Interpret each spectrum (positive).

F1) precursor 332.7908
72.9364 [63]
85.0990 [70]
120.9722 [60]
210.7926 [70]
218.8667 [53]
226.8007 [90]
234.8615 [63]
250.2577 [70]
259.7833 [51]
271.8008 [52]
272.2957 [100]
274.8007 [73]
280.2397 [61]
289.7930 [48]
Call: Likely inorganic or metal-containing ion.

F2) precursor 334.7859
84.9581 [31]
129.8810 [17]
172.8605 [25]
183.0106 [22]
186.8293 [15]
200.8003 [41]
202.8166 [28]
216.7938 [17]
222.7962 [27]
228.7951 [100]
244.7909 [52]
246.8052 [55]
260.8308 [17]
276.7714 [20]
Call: Likely inorganic or metal-containing ion.

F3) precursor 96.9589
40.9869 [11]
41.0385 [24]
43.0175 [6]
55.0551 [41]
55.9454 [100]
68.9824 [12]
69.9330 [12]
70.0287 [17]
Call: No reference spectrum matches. No formula scored well.

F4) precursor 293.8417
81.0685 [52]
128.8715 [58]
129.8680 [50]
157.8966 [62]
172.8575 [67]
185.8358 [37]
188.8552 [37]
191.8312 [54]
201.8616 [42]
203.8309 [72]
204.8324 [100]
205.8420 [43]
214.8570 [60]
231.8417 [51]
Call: Likely inorganic or metal-containing ion.

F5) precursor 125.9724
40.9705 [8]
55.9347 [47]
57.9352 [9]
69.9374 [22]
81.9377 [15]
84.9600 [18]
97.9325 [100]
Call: Likely inorganic or metal-containing ion.

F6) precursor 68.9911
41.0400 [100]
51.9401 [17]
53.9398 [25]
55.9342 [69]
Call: Likely inorganic or metal-containing ion.

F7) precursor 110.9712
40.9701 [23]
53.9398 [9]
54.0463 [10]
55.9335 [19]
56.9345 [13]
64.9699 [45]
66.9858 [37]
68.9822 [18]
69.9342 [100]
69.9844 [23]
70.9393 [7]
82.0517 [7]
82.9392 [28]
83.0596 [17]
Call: Likely inorganic or metal-containing ion.

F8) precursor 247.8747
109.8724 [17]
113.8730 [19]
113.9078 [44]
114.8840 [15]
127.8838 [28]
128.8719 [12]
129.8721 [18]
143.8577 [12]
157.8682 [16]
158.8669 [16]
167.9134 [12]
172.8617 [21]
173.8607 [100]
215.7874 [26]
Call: Likely inorganic or metal-containing ion.

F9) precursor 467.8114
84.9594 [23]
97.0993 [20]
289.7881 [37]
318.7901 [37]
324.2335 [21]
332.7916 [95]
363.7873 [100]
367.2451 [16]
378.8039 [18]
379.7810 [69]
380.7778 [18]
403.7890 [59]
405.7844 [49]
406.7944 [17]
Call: Likely inorganic or metal-containing ion.

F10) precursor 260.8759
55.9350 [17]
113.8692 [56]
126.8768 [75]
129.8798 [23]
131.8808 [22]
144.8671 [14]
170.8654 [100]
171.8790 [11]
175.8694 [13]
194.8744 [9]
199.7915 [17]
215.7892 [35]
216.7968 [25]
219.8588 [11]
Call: Likely inorganic or metal-containing ion.

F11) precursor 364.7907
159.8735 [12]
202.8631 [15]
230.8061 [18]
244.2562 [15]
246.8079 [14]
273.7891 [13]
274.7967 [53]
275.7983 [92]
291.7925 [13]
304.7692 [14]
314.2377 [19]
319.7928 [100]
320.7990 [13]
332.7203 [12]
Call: Likely inorganic or metal-containing ion.

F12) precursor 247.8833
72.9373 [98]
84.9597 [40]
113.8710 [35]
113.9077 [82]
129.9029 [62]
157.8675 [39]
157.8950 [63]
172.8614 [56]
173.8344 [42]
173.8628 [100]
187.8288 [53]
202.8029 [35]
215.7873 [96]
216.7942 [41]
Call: Likely inorganic or metal-containing ion.

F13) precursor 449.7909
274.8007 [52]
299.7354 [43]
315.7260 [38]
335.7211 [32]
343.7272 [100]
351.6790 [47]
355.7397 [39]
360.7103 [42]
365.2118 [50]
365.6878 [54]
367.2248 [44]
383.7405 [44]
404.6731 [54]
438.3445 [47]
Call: Likely inorganic or metal-containing ion.

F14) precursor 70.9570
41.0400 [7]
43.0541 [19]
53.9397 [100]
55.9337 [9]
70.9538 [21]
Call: Likely inorganic or metal-containing ion.

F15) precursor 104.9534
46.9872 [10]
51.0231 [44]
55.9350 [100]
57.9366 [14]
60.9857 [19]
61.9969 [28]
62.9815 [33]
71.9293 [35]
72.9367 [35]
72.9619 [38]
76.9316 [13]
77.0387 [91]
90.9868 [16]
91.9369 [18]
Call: Likely inorganic or metal-containing ion.

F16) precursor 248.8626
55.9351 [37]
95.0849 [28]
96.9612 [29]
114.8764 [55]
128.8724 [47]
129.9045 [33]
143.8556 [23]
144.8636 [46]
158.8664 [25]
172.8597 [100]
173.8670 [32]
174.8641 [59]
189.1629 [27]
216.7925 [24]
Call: Likely inorganic or metal-containing ion.

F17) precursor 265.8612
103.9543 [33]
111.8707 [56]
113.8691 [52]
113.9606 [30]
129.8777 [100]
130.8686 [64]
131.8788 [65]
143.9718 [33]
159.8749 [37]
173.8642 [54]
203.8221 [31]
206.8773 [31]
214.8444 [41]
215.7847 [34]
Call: Likely inorganic or metal-containing ion.

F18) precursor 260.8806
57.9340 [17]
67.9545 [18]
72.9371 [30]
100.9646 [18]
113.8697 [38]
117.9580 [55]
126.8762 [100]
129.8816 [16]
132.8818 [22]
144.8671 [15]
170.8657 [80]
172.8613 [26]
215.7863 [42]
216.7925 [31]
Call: Likely inorganic or metal-containing ion.

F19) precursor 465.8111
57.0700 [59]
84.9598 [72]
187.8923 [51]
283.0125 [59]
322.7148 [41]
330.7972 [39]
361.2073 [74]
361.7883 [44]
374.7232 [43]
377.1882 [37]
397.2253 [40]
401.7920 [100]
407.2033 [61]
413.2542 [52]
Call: Likely inorganic or metal-containing ion.

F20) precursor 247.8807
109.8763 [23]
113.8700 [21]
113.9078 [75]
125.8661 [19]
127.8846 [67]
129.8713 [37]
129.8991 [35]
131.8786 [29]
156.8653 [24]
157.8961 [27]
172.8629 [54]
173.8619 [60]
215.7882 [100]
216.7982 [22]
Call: Likely inorganic or metal-containing ion.

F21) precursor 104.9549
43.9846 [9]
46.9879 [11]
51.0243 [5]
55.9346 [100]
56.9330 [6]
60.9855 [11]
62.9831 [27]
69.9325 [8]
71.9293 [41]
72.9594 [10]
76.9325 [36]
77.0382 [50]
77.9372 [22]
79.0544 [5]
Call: Likely inorganic or metal-containing ion.

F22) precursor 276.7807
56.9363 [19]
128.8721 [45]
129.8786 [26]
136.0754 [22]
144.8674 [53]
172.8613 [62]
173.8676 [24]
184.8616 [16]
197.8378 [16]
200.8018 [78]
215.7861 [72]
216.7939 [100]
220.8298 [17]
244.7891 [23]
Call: Likely inorganic or metal-containing ion.

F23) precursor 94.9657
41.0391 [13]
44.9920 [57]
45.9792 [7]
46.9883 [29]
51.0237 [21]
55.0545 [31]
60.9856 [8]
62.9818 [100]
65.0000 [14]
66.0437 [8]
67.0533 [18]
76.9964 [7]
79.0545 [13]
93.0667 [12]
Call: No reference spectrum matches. No formula scored well.

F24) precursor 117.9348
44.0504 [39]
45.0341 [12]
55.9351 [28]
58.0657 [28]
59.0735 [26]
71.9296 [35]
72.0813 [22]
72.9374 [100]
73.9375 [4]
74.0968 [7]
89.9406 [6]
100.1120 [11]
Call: Reads as iron adduct ion (FeCH2O3+).

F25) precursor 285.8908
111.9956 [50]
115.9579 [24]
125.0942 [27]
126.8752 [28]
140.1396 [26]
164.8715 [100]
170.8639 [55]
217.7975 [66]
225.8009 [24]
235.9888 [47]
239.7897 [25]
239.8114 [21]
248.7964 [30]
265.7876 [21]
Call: Likely inorganic or metal-containing ion.

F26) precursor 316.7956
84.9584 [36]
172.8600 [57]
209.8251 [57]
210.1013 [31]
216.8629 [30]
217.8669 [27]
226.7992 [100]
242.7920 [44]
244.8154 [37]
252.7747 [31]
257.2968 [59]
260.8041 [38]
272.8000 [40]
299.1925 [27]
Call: Likely inorganic or metal-containing ion.

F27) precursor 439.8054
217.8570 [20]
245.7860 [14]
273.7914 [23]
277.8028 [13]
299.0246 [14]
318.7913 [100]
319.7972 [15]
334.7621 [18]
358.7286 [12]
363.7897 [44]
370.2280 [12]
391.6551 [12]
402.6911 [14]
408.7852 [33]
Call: Likely inorganic or metal-containing ion.

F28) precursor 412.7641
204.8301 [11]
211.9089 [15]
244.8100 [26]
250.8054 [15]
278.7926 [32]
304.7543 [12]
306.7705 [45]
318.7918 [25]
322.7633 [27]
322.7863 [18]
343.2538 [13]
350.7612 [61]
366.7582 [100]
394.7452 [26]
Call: Likely inorganic or metal-containing ion.

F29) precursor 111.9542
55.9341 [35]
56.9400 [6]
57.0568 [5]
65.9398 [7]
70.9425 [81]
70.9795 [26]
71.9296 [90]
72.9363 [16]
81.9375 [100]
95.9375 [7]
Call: Likely inorganic or metal-containing ion.

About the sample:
Sample origin: Homo sapiens
Acquired on: 6545 Q-TOF LC/MS
Title: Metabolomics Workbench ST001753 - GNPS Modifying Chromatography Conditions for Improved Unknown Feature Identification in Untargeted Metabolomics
